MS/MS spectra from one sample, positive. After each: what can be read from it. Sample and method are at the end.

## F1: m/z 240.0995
++++ [>50%]: [86.0965 [C5H12N+ (loss of C3H7O5P)], 125.0000 [C2H6O4P+ (loss of C6H13NO)], 240.0996 [C8H19NO5P+ (precursor)]]
+++ [20-50%]: [181.0262 [C5H10O5P+ (loss of C3H9N)]]
+ [<5%]: [57.0703 [C4H9+ (loss of C4H10NO5P)], 81.0336 [C5H5O+ (loss of C3H14NO4P)], 161.9642, 177.8123, 181.0475, 206.8892, 208.7930]
ID: [M]+ of C8H19NO5P; a weak lead is C[N+](C)(C)CCOP(=O)(O)OCCC=O or something close to it. Likely class: Organic phosphoric acids and derivatives. Eluted at 368 s.
Candidates, with the chance of each: Glycero-3-phosphocholine, C[N+](C)(C)CCOP(=O)([O-])OCC(O)CO as [M+H-H2O]+ 0.30; C[N+](C)(C)CCOP(=O)(O)OCCC=O as [M]+ 0.21; C[N+](C)(C)CCOP(=O)([O-])OCC1CO1 as [M+H]+ 0.06; 2-oxopropyl 2-(trimethylazaniumyl)ethyl phosphate, CC(=O)COP(=O)([O-])OCC[N+](C)(C)C as [M]+ 0.06; none of these 0.37

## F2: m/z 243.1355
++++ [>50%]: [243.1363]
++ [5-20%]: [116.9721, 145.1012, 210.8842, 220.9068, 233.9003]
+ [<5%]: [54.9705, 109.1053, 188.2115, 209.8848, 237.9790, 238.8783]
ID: The ion is C14H20NaO2+. Another ion of the same compound would help confirm this. Eluted at 368 s.

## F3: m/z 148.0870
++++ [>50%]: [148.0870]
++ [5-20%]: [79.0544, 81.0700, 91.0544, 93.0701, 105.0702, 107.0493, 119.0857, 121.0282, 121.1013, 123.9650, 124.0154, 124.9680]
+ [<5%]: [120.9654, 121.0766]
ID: The ion is C8H10N3+. A better scan would help confirm this. Eluted at 369 s.

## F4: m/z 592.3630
++++ [>50%]: [184.0734 [C5H15NO4P+]]
+++ [20-50%]: [104.1071 [C5H14NO+]]
++ [5-20%]: [86.0966 [C5H12N+]]
+ [<5%]: [124.9999 [C2H6O4P+]]
ID: Ion formula probably C29H55NO9P+. Eluted at 370 s.

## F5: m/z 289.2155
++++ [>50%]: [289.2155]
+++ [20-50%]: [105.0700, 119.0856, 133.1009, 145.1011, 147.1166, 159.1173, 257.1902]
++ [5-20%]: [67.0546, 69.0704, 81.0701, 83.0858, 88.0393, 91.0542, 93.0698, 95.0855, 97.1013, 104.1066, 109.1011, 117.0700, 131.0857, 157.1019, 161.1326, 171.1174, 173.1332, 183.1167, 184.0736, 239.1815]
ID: Losses from the precursor: CH4O to 257.1902. By mass alone: 173.1332 C13H17+, 171.1174 C13H15+, 161.1326 C12H17+, 159.1173 C12H15+, 157.1019 C12H13+, 147.1166 C11H15+, 145.1011 C11H13+, 133.1009 C10H13+, 131.0857 C10H11+, 119.0856 C9H11+, 117.0700 C9H9+, 109.1011 C8H13+, 105.0700 C8H9+, 97.1013 C7H13+, 95.0855 C7H11+, 93.0698 C7H9+, 91.0542 C7H7+, 88.0393 C3H6NO2+, 83.0858 C6H11+, 81.0701 C6H9+, 69.0704 C5H9+, 67.0546 C5H7+. Possible markers: 91.0542 (benzyl or tropylium). Eluted at 371 s.

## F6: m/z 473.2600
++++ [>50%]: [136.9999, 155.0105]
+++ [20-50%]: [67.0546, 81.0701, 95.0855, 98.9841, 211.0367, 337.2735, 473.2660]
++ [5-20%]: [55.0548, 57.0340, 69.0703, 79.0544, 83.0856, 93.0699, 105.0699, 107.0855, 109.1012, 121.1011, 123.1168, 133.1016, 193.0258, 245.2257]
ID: By mass alone: 133.1016 C10H13+, 123.1168 C9H15+, 121.1011 C9H13+, 109.1012 C8H13+, 107.0855 C8H11+, 105.0699 C8H9+, 95.0855 C7H11+, 93.0699 C7H9+, 83.0856 C6H11+, 81.0701 C6H9+, 79.0544 C6H7+, 69.0703 C5H9+, 67.0546 C5H7+, 57.0340 C3H5O+, 55.0548 C4H7+. Eluted at 373 s.

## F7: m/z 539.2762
++++ [>50%]: [155.0103 [C3H8O5P+], 293.2261 [C22H29+], 311.2366 [C22H31O+]]
+++ [20-50%]: [98.9844 [H4O4P+], 104.1073, 184.0734 [C9H12O4+•], 385.2750 [C25H37O3+ (loss of C3H7O5P)]]
++ [5-20%]: [67.0547 [C5H7+], 81.0702 [C6H9+], 95.0857 [C7H11+], 107.0859 [C8H11+], 133.1010 [C10H13+], 145.1014 [C11H13+], 147.1172 [C11H15+], 157.1013 [C12H13+], 159.1171 [C12H15+], 171.1161 [C13H15+], 185.1323 [C14H17+], 209.1331 [C16H17+], 213.1637 [C16H21+], 223.1479 [C17H19+], 225.1642 [C17H21+], 227.1792 [C17H23+], 229.0479 [C6H14O7P+], 264.8565, 269.2281, 404.9523, 453.7693]
ID: Ion formula probably C28H44O8P+. Another ion of the same compound would help confirm this. Eluted at 376 s.

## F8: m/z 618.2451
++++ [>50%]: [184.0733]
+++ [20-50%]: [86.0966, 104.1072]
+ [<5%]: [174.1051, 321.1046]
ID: By mass alone: 104.1072 C5H14NO+, 86.0966 C5H12N+. Possible markers: 104.1072 (choline). Eluted at 376 s.

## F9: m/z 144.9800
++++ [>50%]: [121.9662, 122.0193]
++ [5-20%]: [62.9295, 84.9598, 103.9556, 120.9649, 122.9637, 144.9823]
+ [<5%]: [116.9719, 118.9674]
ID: Reads as inorganic or metal-containing ion. Eluted at 377 s.

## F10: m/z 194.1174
++++ [>50%]: [135.0441 [C8H7O2+ (loss of C3H9N)], 194.1175 [C11H16NO2+ (precursor)]]
++ [5-20%]: [58.0656 [C3H8N+ (loss of C8H8O2)], 111.9685, 112.9671]
+ [<5%]: [71.9521, 107.0490 [C7H7O+ (loss of C4H9NO)], 136.0475, 148.9768]
ID: Tentatively (4-carboxyphenyl)methyl-trimethylazanium, C[N+](C)(C)Cc1ccc(C(=O)O)cc1 (C11H16NO2, [M]+). Eluted at 377 s.
Candidates for C11H16NO2 [M]+, with the chance of each: (4-carboxyphenyl)methyl-trimethylazanium, C[N+](C)(C)Cc1ccc(C(=O)O)cc1 0.52; none of these 0.48

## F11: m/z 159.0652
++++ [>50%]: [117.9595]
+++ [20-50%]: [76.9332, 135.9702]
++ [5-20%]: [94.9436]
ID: Reads as inorganic or metal-containing ion. Eluted at 378 s.

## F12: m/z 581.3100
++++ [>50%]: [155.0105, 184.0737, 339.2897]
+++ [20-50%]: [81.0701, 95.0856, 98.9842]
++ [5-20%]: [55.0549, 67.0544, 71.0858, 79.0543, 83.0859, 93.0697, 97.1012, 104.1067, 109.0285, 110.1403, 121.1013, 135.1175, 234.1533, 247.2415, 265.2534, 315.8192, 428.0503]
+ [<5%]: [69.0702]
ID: By mass alone: 135.1175 C10H15+, 121.1013 C9H13+, 109.0285 C6H5O2+, 104.1067 C5H14NO+, 97.1012 C7H13+, 95.0856 C7H11+, 93.0697 C7H9+, 83.0859 C6H11+, 81.0701 C6H9+, 79.0543 C6H7+, 71.0858 C5H11+, 67.0544 C5H7+, 55.0549 C4H7+. Eluted at 379 s.

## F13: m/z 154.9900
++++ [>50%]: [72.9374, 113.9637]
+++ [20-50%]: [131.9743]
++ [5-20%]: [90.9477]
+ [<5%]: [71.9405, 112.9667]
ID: Reads as inorganic or metal-containing ion. Eluted at 380 s.

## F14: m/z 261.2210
++++ [>50%]: [243.2108 [C18H27+ (loss of H2O)], 261.2212 [C18H29O+ (precursor)]]
+++ [20-50%]: [79.0543 [C6H7+ (loss of C12H22O)], 81.0699 [C6H9+ (loss of C12H20O)], 93.0698 [C7H9+ (loss of C11H20O)], 95.0855 [C7H11+ (loss of C11H18O)], 107.0856 [C8H11+ (loss of C10H18O)], 121.1011 [C9H13+ (loss of C9H16O)], 131.0856 [C10H11+ (loss of C8H18O)], 145.1013 [C11H13+ (loss of C7H16O)], 149.1326 [C11H17+ (loss of C7H12O)]]
++ [5-20%]: [67.0547 [C5H7+ (loss of C13H22O)], 91.0541 [C7H7+ (loss of C11H22O)], 105.0698 [C8H9+ (loss of C10H20O)], 109.1014 [C8H13+ (loss of C10H16O)], 117.0698 [C9H9+ (loss of C9H20O)], 119.0854 [C9H11+ (loss of C9H18O)], 133.1012 [C10H13+ (loss of C8H16O)], 135.1170 [C10H15+ (loss of C8H14O)], 147.1168 [C11H15+ (loss of C7H14O)], 159.1167 [C12H15+ (loss of C6H14O)], 161.1326 [C12H17+ (loss of C6H12O)], 163.1479 [C12H19+ (loss of C6H10O)], 173.1325 [C13H17+ (loss of C5H12O)], 177.1638 [C13H21+ (loss of C5H8O)], 187.1484 [C14H19+ (loss of C4H10O)], 201.1634 [C15H21+ (loss of C3H8O)], 217.1960 [C16H25+ (loss of C2H4O)]]
ID: Tentatively the lipid FA 18:3 (C18H30O2, [M+H-H2O]+). Eluted at 380 s.

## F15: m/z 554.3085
++++ [>50%]: [413.2893 [C23H41O6+ (loss of C2H8NO4P)]]
+++ [20-50%]: [101.0234 [C4H5O3+], 142.0266 [C2H9NO4P+], 175.0605 [C7H11O5+], 313.2734 [C19H37O3+]]
++ [5-20%]: [57.0703 [C4H9+], 71.0859 [C5H11+], 81.0701 [C6H9+], 85.1013 [C6H13+], 95.0855 [C7H11+], 109.1011 [C8H13+], 414.2934]
+ [<5%]: [83.0857 [C6H11+]]
ID: Likely the lipid PE 20:1;O2 (C25H48NO10P, [M+H]+). Eluted at 381 s.

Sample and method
Organism: Mus musculus
Acquired on: Q Exactive
Preparation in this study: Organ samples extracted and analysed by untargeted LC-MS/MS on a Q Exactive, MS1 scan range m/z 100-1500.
This injection: sex: female
Data set: ABX 3D Mouse Plates 22-28
MassIVE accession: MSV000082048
